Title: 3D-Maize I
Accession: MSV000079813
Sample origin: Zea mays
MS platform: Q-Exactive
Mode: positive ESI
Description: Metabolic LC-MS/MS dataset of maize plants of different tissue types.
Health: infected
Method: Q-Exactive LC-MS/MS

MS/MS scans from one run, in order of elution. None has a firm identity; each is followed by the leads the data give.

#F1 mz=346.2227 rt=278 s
dominant, > 70 %: 113.0601 [C6H9O2+]
major, 30–70 %: 91.0548 [C7H7+] / 227.2006 [C14H27O2+]
minor, 10–30 %: 81.0713 / 114.0648 / 123.1184 / 254.2521
trace, ≤ 10 %: 87.0459 / 95.0867 [C7H11+] / 98.1287 / 105.0709 [C8H9+] / 143.0961 / 202.1098 / 228.2065 / 255.2526 / 256.2655
Annotation: C17H32NO6+; most likely C17H28O6 as [M+NH4]+. No structure assigned.
Chance of each structure for C17H28O6 [M+NH4]+: C=C(C)C(=O)OCCOCCCCCOCCOC(=O)C(=C)C (in silico), p=0.08; C=C(C)C(=O)OCCOCC(C)(C)COCCOC(=O)C(=C)C, p=0.03; something else, p=0.89

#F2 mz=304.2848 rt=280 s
dominant, > 70 %: 304.2844 [C17H38NO3+ (precursor)]
major, 30–70 %: 122.0814 [C4H12NO3+]
minor, 10–30 %: 101.0612
trace, ≤ 10 %: 81.0710 [C6H9+] / 85.0659 [C5H9O+] / 85.1023 [C6H13+] / 86.0613 / 87.0449 [C4H7O2+] / 90.9779 / 93.0708 [C7H9+] / 95.0868 / 97.9972 / 113.0611 / 118.0875 [C5H12NO2+] / 125.0972 [C8H13O+] / 133.0668 / 151.1137 / 154.9797 / 186.1145 / 223.1705 / 256.2674
Annotation: Tentative composition C17H38NO3+. A better scan would help confirm this.

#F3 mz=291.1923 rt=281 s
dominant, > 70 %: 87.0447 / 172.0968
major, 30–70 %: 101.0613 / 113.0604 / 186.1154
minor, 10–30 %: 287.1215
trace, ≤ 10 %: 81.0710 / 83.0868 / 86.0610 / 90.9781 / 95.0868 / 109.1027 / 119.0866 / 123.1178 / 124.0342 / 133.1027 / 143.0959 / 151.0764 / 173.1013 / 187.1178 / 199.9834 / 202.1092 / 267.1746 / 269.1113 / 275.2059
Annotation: Tentative composition C16H28NaO3+. Another ion of the same compound would help confirm this. Much of the strong signal is not assigned to this ion.

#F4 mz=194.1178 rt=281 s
dominant, > 70 %: 194.1177 [C11H16NO2+ (precursor)]
major, 30–70 %: 135.0442 [C8H7O2+ (loss of C3H9N)]
minor, 10–30 %: 150.0570 / 178.0499
trace, ≤ 10 %: 81.0712 / 89.0611 / 93.0714 / 95.0864 [C7H11+ (loss of C4H5NO2)] / 107.0495 [C7H7O+ (loss of C4H9NO)] / 107.0872 / 109.1028 / 109.9591 / 111.0821 / 113.9640 / 121.1027 / 131.9744 / 135.1176 / 136.0477 / 145.0301 / 149.1326 / 149.9635 / 151.0648 / 166.0867 [C9H12NO2+ (loss of C2H4)] / 167.1452 / 177.0546 / 179.0946
Annotation: Tentative composition C11H16NO2+.

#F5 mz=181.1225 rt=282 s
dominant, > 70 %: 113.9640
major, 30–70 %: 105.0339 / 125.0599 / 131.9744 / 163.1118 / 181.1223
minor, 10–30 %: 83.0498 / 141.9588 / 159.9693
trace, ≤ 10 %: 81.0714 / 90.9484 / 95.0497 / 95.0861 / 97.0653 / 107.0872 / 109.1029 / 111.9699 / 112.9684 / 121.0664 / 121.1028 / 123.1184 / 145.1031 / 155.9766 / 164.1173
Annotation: The ion is C11H17O2+. A better scan would help confirm this. Much of the strong signal is not assigned to this ion.

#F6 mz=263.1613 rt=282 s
dominant, > 70 %: 158.0812 [C7H12NO3+]
minor, 10–30 %: 87.0455 / 172.0990 [C11H12N2+•] / 263.1636 [C11H23N2O5+ (precursor)]
trace, ≤ 10 %: 81.0710 / 83.0867 / 85.0659 / 86.0612 / 95.0865 / 109.1028 / 111.0453 / 119.0870 / 133.0664 / 135.1189 / 159.0870 / 173.1034 / 218.1053 / 237.1297
Annotation: Tentative composition C11H23N2O5+. A better scan would help confirm this.

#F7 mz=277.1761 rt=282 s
dominant, > 70 %: 172.0968 [C8H14NO3+]
major, 30–70 %: 87.0447 [C4H7O2+]
minor, 10–30 %: 173.1004
trace, ≤ 10 %: 81.0713 / 88.0490 / 91.0555 / 149.0233 [C8H5O3+] / 158.0835 / 219.0591
Annotation: Tentative composition C12H25N2O5+.

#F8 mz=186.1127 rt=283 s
dominant, > 70 %: 101.0602 [C5H9O2+ (loss of C4H7NO)]
major, 30–70 %: 87.0446 [C4H7O2+ (loss of C5H9NO)] / 186.1125 [C9H16NO3+ (precursor)]
minor, 10–30 %: 84.0450 [C4H6NO+] / 84.9603 / 88.0222 / 145.1033
trace, ≤ 10 %: 81.0712 / 83.0861 [C6H11+] / 85.0298 / 86.0606 [C4H8NO+] / 90.9486 / 102.0635 / 102.9717 / 105.9363 / 118.9689 / 119.9764 / 123.9470 / 128.9517 / 146.9628 / 155.0724 / 163.0038 / 163.9431 / 181.9528
Annotation: Tentative composition C9H16NO3+.

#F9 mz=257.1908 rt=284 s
dominant, > 70 %: 121.1014 [C9H13+] / 257.1899 [C18H25O+ (precursor)]
major, 30–70 %: 93.0704 [C7H9+] / 135.0807 [C9H11O+] / 199.1482 [C15H19+ (loss of C3H6O)]
minor, 10–30 %: 95.0863 [C7H11+] / 105.0715 / 107.0871 / 109.1028 / 119.0861 [C9H11+] / 122.1062 / 133.1027 / 143.0871 / 145.1030 / 157.1032 / 159.1190 / 173.1349 / 213.1667 / 223.1730 / 239.1797 [C18H23+ (loss of H2O)]
trace, ≤ 10 %: 79.0554 [C6H7+] / 81.0712 / 99.0817 / 109.0658 [C7H9O+] / 111.0816 [C7H11O+] / 123.1183 / 131.0865 [C10H11+] / 137.0972 [C9H13O+] / 169.1029 / 171.1184 / 175.1500 / 197.1343 / 200.1533 / 201.1295 / 205.1611 / 241.1830
Annotation: Tentative composition C18H25O+. A better scan would help confirm this.
Chance of each structure: CC12CCC3C(C=C4C=CCCC43C)C1CCC2=O as [M+H]+, p=0.15; Nandrolone, CC12CCC3C4CCC(=O)C=C4CCC3C1CCC2O as [M+H-H2O]+, p=0.06; something else, p=0.79

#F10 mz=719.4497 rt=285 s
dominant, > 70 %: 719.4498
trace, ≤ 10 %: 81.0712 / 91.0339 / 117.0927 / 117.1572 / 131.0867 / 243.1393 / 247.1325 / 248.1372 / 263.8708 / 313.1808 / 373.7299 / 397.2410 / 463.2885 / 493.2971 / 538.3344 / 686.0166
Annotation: Tentative composition C42H64NaO8+. A better scan would help confirm this.

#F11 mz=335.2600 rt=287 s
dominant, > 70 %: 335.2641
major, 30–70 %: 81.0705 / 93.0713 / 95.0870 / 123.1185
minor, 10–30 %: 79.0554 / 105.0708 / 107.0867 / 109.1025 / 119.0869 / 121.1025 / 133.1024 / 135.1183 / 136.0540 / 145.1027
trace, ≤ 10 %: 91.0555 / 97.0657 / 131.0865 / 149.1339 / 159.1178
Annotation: By mass alone: 159.1178 C12H15+, 131.0865 C10H11+, 107.0867 C8H11+, 105.0708 C8H9+, 97.0657 C6H9O+, 81.0705 C6H9+.

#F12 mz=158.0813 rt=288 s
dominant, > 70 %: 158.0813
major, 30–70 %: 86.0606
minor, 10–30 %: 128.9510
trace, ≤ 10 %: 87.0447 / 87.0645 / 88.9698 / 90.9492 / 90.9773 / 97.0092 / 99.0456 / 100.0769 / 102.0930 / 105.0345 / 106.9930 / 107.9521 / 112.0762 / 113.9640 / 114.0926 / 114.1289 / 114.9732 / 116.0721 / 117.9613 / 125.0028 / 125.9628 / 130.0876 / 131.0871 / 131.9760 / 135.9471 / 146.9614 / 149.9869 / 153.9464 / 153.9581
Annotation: Likely inorganic or metal-containing ion. A better scan would help confirm this.

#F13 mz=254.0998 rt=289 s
dominant, > 70 %: 172.0968 [C8H14NO3+ (loss of C2H3NaO2)]
major, 30–70 %: 87.0446 [C4H7O2+]
minor, 10–30 %: 173.1002 / 186.1127 [C9H16NO3+ (loss of CHNaO2)] / 254.0994 [C10H17NNaO5+ (precursor)]
trace, ≤ 10 %: 81.0714 / 83.0869 / 88.0486 / 93.0712 / 95.0871 / 97.1024 / 101.0614 / 107.0867 / 109.1024 / 121.1030 / 133.0669 / 135.1185 / 149.1341 / 194.0816 [C10H12NO3+ (loss of H5NaO2)] / 195.1395 / 237.1848
Annotation: C10H17NNaO5+; most likely C10H17NO5 as [M+Na]+. No structure assigned. A better scan would help confirm this.
Chance of each structure for C10H17NO5 [M+Na]+: 2-[acetyl(2-acetyloxyethyl)amino]ethyl acetate, CC(=O)OCCN(CCOC(C)=O)C(C)=O, p=0.27; something else, p=0.73

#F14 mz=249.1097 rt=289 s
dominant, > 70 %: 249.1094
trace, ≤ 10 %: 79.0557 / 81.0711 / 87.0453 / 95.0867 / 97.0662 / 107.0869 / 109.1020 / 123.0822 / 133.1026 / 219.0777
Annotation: Tentative composition C12H18NaO4+. A better scan would help confirm this.

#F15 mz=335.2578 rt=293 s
dominant, > 70 %: 335.2577 [C21H35O3+ (precursor)]
major, 30–70 %: 81.0705 [C6H9+] / 93.0704 [C7H9+] / 95.0860 [C7H11+]
minor, 10–30 %: 79.0549 [C6H7+] / 105.0714 / 107.0859 [C8H11+] / 109.1015 [C8H13+] / 121.1029 / 123.1174 [C9H15+] / 133.1013 [C10H13+] / 135.1171 [C10H15+] / 261.2212 [C18H29O+ (loss of C3H6O2)]
trace, ≤ 10 %: 82.0744 / 83.0870 / 91.0557 / 96.0903 / 97.0661 / 97.1023 [C7H13+] / 110.1058 / 111.0821 / 119.0872 / 122.1060 / 131.0876 / 145.1031 / 147.1189 / 149.1346 / 159.1185 / 161.1347 / 163.1504 / 173.1350 / 185.1554 / 187.1494 [C14H19+] / 243.2147 / 317.2130 / 317.2511
Annotation: Tentatively the lipid MG 18:3 (C21H36O4, [M+H-H2O]+).

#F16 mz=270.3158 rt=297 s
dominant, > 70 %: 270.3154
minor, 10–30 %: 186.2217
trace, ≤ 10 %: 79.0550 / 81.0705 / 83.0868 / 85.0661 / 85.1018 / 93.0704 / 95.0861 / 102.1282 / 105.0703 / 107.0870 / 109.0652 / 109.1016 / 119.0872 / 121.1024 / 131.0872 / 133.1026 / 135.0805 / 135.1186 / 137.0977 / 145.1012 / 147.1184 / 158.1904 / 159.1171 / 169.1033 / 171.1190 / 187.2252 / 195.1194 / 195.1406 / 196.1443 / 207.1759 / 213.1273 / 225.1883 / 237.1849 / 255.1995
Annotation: The ion is C18H40N+.
